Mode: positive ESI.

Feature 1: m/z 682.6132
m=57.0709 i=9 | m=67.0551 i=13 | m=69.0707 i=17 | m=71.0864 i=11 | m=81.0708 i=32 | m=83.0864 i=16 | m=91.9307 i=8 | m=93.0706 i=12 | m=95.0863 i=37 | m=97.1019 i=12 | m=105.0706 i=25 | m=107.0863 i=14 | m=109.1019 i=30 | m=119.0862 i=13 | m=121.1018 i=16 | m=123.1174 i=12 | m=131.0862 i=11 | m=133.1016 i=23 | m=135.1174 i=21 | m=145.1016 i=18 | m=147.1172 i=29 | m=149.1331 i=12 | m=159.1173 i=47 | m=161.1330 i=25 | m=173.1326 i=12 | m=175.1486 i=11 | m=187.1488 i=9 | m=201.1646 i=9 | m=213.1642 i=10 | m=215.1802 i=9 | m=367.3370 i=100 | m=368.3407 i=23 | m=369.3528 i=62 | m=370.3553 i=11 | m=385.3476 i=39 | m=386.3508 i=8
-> A weak lead: CE 18:2;O, C45H76O3, [M+NH4]+. This scan alone may not settle the call. Estimated probability 0.63. RT 944 s.

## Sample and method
Organism or sample type: Homo sapiens
Acquired on: Q-Exactive
Study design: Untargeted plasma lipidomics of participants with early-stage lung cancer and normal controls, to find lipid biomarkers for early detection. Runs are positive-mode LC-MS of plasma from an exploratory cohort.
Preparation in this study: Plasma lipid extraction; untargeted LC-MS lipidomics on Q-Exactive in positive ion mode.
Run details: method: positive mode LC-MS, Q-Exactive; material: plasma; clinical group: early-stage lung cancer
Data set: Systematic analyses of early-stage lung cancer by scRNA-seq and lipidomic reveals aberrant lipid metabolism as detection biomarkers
